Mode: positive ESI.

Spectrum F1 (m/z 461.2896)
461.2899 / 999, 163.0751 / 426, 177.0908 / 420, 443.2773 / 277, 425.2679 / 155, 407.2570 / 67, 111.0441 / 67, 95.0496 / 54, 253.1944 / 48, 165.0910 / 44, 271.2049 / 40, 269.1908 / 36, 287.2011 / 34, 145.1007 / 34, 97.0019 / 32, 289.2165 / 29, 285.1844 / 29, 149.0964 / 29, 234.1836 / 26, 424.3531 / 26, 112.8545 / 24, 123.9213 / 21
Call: Tentative composition C27H41O6+. (p = 0.83). Elutes at 609 s.
Peak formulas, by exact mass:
  95.0496 = C6H7O+
  111.0441 = C6H7O2+
  145.1007 = C11H13+
  149.0964 = C10H13O+
  163.0751 = C10H11O2+
  165.0910 = C10H13O2+
  177.0908 = C11H13O2+
  253.1944 = C19H25+
  269.1908 = C19H25O+
  271.2049 = C19H27O+
  285.1844 = C19H25O2+
  287.2011 = C19H27O2+
  289.2165 = C19H29O2+
  407.2570 = C27H35O3+ (3 H2O lost)
  425.2679 = C27H37O4+ (2 H2O lost)
  461.2899 = precursor

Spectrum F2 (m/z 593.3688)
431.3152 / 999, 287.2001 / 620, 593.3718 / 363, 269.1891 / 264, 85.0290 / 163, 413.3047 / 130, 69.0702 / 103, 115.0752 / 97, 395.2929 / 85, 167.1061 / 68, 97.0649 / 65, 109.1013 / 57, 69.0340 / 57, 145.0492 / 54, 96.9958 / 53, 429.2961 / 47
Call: C33H53O9+; most likely C33H52O9 as [M+H]+. No structure assigned. Class: Steroids and steroid derivatives. (p = 0.72). Elutes at 610 s.
Peak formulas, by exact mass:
  69.0340 = C4H5O+
  69.0702 = C5H9+
  85.0290 = C4H5O2+
  97.0649 = C6H9O+
  109.1013 = C8H13+
  115.0752 = C6H11O2+
  145.0492 = C6H9O4+
  167.1061 = C10H15O2+
  269.1891 = C19H25O+
  287.2001 = C19H27O2+
  395.2929 = C27H39O2+
  413.3047 = C27H41O3+
  431.3152 = C27H43O4+
  593.3718 = precursor

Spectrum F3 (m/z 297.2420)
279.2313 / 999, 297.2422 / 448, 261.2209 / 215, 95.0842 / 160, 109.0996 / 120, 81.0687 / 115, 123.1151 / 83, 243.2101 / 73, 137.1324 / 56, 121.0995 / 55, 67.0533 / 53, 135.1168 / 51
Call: Ion formula C18H33O3+; adduct and structure open. This scan alone may not settle the call. (p = 0.98). Elutes at 611 s.
Peak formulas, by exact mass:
  67.0533 = C5H7+
  135.1168 = C10H15+
  137.1324 = C10H17+
  243.2101 = C18H27+ (3 H2O lost)
  261.2209 = C18H29O+ (2 H2O lost)
  279.2313 = C18H31O2+ (H2O lost)
  297.2422 = precursor

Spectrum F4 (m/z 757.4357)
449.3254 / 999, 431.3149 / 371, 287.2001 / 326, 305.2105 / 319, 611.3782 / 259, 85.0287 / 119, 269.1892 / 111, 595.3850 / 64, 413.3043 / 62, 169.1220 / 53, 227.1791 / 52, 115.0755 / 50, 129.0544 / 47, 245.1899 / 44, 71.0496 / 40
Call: C39H65O14+; most likely C39H64O14 as [M+H]+. No structure assigned. Class: Steroids and steroid derivatives. (p = 0.83). Elutes at 613 s.
Peak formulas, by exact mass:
  71.0496 = C4H7O+
  85.0287 = C4H5O2+
  115.0755 = C6H11O2+
  129.0544 = C6H9O3+
  169.1220 = C10H17O2+
  227.1791 = C17H23+
  245.1899 = C17H25O+
  269.1892 = C19H25O+
  287.2001 = C19H27O2+
  305.2105 = C19H29O3+
  413.3043 = C27H41O3+
  431.3149 = C27H43O4+
  449.3254 = C27H45O5+
  595.3850 = C33H55O9+
  611.3782 = C33H55O10+

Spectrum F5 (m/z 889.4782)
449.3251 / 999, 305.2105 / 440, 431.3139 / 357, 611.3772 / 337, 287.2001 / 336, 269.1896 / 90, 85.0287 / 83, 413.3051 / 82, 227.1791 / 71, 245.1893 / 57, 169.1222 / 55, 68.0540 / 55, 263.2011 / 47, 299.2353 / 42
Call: C44H73O18+; most likely C44H72O18 as [M+H]+. No structure assigned. (p = 0.82). Elutes at 617 s.
Peak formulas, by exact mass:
  85.0287 = C4H5O2+
  169.1222 = C10H17O2+
  227.1791 = C17H23+
  245.1893 = C17H25O+
  263.2011 = C17H27O2+
  269.1896 = C19H25O+
  287.2001 = C19H27O2+
  305.2105 = C19H29O3+
  413.3051 = C27H41O3+
  431.3139 = C27H43O4+
  449.3251 = C27H45O5+
  611.3772 = C33H55O10+

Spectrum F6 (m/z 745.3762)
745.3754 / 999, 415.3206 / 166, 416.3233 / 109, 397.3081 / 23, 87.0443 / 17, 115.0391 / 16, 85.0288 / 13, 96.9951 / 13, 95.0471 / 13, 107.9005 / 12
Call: Small ions: 115.0391 C5H7O3+, 87.0443 C4H7O2+, 85.0288 C4H5O2+. Elutes at 619 s.

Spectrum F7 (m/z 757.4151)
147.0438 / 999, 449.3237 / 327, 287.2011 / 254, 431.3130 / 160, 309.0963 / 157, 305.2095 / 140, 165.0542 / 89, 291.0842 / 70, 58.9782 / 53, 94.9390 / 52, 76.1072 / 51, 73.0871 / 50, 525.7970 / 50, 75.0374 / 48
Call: Tentative composition C42H61O12+. (p = 0.89). Elutes at 622 s.
Peak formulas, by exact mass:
  147.0438 = C9H7O2+
  165.0542 = C9H9O3+
  287.2011 = C19H27O2+
  309.0963 = C15H17O7+

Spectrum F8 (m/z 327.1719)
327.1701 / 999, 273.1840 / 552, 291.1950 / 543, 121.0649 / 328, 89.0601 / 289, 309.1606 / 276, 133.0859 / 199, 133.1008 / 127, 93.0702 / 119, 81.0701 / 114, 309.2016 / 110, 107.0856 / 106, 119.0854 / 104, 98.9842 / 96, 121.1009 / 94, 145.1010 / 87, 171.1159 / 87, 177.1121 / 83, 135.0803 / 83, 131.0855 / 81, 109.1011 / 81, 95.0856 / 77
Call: Tentative composition C18H28ClO3+. (p = 0.78). Elutes at 626 s.
Peak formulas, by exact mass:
  81.0701 = C6H9+
  93.0702 = C7H9+
  95.0856 = C7H11+
  98.9842 = CH4ClO3+
  107.0856 = C8H11+
  109.1011 = C8H13+
  119.0854 = C9H11+
  121.0649 = C8H9O+
  121.1009 = C9H13+
  131.0855 = C10H11+
  133.1008 = C10H13+
  135.0803 = C9H11O+
  145.1010 = C11H13+
  171.1159 = C13H15+
  273.1840 = C18H25O2+ (H3ClO lost)
  291.1950 = C18H27O3+ (HCl lost)
  309.1606 = C18H26ClO2+ (H2O lost)
  327.1701 = precursor

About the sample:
Sample origin: Solanum
Mass spectrometer: Q Exactive Plus
Preparation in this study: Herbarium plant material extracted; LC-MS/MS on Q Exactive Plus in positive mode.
Method: positive mode, Q Exactive Plus
Material: herbarium plant specimen
Data set: RFA Herbarium Solanum samples 2018
Tags: Solanum, Herbarium
Accession: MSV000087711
